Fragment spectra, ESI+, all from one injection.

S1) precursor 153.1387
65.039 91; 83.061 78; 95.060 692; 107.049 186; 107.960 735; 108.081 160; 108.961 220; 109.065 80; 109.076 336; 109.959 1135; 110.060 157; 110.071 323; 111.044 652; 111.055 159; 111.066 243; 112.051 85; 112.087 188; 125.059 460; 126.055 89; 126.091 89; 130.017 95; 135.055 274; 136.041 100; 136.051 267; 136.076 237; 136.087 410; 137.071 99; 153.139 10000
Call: Tentative composition C9H17N2+. Another ion of the same compound would help confirm this. Retention 105 s.

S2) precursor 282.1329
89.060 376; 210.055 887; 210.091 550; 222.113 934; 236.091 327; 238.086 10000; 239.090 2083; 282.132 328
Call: Tentative composition C12H21NNaO5+. Another ion of the same compound would help confirm this. Retention 109 s.

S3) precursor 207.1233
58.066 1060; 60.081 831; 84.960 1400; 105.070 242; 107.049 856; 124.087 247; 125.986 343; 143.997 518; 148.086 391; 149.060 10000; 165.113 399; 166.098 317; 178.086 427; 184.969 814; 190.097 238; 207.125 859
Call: Tentative composition C10H15N4O+. This spectrum alone may not be enough to confirm it. Retention 110 s.

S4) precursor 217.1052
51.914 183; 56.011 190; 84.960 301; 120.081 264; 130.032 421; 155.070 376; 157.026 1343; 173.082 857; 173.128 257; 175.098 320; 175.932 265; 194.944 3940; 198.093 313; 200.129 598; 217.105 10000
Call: Tentative composition C9H14N4NaO+. This spectrum alone may not be enough to confirm it. Retention 110 s.

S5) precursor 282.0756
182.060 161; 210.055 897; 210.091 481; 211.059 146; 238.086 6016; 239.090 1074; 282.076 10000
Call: Ion C16H12NO4+, likely [M+H]+ of C16H11NO4; structure open. (p = 0.82). Retention 110 s.
Peak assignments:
  282.076 = C16H12NO4+ (precursor)
  238.086 = C15H12NO2+ loss of CO2
  210.091 = C14H12NO+ loss of C2O3
  210.055 = C13H8NO2+ loss of C3H4O2

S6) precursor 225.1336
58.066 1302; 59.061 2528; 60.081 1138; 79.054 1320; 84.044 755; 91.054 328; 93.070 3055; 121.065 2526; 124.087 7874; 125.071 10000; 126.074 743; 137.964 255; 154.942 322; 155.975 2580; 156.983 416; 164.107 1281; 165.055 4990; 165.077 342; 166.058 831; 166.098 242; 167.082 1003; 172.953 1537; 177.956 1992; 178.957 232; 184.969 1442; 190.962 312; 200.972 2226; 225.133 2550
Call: By mass alone: 84.044 C4H6NO+, 60.081 C3H10N+, 59.061 C2H7N2+, 58.066 C3H8N+. Retention 111 s.

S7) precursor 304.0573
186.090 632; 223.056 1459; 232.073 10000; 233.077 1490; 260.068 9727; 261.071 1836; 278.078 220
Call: Tentative composition C16H11NNaO4+. (p = 0.57). Retention 111 s.
Ranked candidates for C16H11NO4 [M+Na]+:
  O=C(O)C(=O)N1c2ccccc2CC(=O)c2ccccc21 (in silico), p=0.06
  O=C(O)C(=O)N1c2ccccc2C2OC2c2ccccc21 (in silico), p=0.04
  not listed, p=0.90
Peak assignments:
  260.068 = C15H11NNaO2+ loss of CO2
  232.073 = C14H11NNaO+ loss of C2O3

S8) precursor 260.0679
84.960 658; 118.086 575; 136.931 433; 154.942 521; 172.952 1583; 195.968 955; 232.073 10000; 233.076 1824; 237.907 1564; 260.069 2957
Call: Ranked ion formulas (unconfirmed): C11H15ClNO4+ (47% of fragment height). Mass differences fit CO to 232.073. By mass alone: 118.086 C5H12NO2+. Retention 111 s.

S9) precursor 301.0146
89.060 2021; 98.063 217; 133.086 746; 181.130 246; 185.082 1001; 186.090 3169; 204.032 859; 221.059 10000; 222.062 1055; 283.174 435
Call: Mass differences fit SO3 to 221.059. By mass alone: 89.060 C4H9O2+. Commonly read as 89.060 (polyethylene glycol unit), though other structures fit. Retention 112 s.

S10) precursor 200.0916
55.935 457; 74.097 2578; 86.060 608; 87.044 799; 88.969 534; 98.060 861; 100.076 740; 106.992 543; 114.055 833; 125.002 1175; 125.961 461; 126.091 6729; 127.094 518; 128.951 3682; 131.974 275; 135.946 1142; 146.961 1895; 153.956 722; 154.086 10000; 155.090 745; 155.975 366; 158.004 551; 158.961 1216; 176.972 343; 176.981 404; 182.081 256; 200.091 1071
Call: Ion C9H14NO4+, likely [M+H]+ of C9H13NO4; structure open. (p = 0.75). Retention 112 s.
Ranked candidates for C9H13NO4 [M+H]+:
  4-(2,6-dioxopiperidin-1-yl)butanoic acid, O=C(O)CCCN1C(=O)CCCC1=O, p=0.12
  not listed, p=0.88
Peak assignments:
  200.091 = C9H14NO4+ (precursor)
  154.086 = C8H12NO2+ loss of CH2O2
  126.091 = C7H12NO+ loss of C2H2O3
  114.055 = C5H8NO2+ loss of C4H6O2
  100.076 = C5H10NO+
  98.060 = C5H8NO+
  87.044 = C4H7O2+
  86.060 = C4H8NO+

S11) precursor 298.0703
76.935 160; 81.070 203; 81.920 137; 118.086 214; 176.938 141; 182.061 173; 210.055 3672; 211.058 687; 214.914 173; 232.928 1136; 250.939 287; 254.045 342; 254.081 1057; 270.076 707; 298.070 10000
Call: Mass differences fit CO to 270.076, CO2 to 254.081. By mass alone: 118.086 C5H12NO2+, 81.070 C6H9+. Retention 113 s.

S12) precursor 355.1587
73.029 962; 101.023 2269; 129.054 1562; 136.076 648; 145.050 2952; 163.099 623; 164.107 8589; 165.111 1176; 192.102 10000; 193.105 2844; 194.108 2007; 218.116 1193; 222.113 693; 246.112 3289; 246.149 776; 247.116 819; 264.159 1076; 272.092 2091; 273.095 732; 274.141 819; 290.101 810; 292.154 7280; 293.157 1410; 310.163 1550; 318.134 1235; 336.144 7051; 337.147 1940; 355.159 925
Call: By mass alone: 101.023 C4H5O3+, 73.029 C3H5O2+. Retention 113 s.

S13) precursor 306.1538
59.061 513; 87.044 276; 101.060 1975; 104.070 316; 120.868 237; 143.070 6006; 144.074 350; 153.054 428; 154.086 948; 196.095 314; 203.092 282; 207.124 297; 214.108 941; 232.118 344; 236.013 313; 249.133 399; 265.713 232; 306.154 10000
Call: Ranked ion formulas (unconfirmed): C13H24NO7+ (79% of fragment height). Under C13H24NO7+: assigned ions: 249.133 C11H21O6+, 232.118 C10H18NO5+, 214.108 C10H16NO4+, 207.124 C9H19O5+, 203.092 C9H15O5+, 154.086 C8H12NO2+, 153.054 C8H9O3+, 143.070 C7H11O3+, 101.060 C5H9O2+, 87.044 C4H7O2+. Retention 114 s.

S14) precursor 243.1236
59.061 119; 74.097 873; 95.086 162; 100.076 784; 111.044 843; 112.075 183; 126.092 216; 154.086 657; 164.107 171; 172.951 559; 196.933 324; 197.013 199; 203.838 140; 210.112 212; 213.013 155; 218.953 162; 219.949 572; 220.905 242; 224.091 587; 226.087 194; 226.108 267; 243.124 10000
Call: By mass alone: 164.107 C10H14NO+, 95.086 C7H11+, 74.097 C4H12N+, 59.061 C2H7N2+. Retention 114 s.

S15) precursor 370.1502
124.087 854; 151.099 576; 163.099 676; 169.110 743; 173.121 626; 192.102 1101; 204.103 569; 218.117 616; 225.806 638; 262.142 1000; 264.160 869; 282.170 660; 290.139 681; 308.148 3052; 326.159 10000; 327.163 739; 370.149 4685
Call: Ranked ion formulas (unconfirmed): C17H24NO8+ (85% of fragment height). Under C17H24NO8+: assigned ions: 326.159 C16H24NO6+, 308.148 C16H22NO5+, 290.139 C16H20NO4+, 282.170 C15H24NO4+, 264.160 C15H22NO3+, 262.142 C15H20NO3+, 218.117 C13H16NO2+, 204.103 C12H14NO2+, 192.102 C11H14NO2+. Mass differences fit CO2 to 326.159. Retention 116 s.

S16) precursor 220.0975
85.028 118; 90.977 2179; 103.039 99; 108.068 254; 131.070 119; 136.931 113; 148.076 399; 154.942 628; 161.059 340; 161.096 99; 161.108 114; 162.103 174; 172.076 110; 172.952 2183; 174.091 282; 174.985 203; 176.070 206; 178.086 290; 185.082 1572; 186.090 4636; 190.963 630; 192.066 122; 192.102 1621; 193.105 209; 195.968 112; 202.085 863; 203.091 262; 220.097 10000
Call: Tentative composition C12H14NO3+. This spectrum alone may not be enough to confirm it. Retention 119 s.

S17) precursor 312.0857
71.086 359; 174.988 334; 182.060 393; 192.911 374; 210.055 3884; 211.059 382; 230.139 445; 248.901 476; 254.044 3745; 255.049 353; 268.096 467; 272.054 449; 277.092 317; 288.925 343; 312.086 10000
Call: Ranked ion formulas (unconfirmed): C17H14NO5+ (62% of fragment height). The first would be C17H13NO5 as [M+H]+. Under C17H14NO5+: fragment formulas: 272.054 C14H10NO5+, 268.096 C16H14NO3+, 254.044 C14H8NO4+, 210.055 C13H8NO2+, 182.060 C12H8NO+. Mass differences fit CO2 to 268.096. Retention 120 s.

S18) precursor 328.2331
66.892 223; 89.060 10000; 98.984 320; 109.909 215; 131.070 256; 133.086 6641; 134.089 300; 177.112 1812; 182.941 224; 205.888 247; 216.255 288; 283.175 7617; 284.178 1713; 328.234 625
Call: Tentatively CCOCCOCCOCCOCCOCCOCCO (C14H30O7, [M+NH4]+). (p = 0.62). Retention 123 s.
Ranked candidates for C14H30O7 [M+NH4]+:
  CCOCCOCCOCCOCCOCCOCCO, p=0.62
  not listed, p=0.38
Peak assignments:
  328.234 = C14H34NO7+ (precursor)
  283.175 = C12H27O7+ loss of C2H7N
  177.112 = C8H17O4+
  133.086 = C6H13O3+
  89.060 = C4H9O2+

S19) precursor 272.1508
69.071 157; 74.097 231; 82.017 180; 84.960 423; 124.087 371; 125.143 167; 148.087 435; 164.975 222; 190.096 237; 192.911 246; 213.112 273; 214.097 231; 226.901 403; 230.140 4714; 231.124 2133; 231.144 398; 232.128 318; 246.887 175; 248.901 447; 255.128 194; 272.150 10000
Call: Ranked ion formulas (unconfirmed): C14H18N5O+ (55% of fragment height); C13H22NO5+ (38% of fragment height). The first would be C14H17N5O as [M+H]+. Under C14H18N5O+: fragments: 231.124 C12H15N4O+, 230.140 C12H16N5+, 214.097 C12H12N3O+, 190.096 C10H12N3O+, 148.087 C8H10N3+, 124.087 C6H10N3+, 74.097 C4H12N+. Mass differences fit C2H2O to 230.140. Retention 124 s.

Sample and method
Species: Mus musculus
MS platform: Q Exactive
Study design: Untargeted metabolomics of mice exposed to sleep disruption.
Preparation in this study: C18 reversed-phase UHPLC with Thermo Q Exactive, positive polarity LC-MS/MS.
Run type: standard
Method: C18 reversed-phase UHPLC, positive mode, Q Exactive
Strain: C57BL/6N
Material: standard mix
Title: ONR MouseStudy
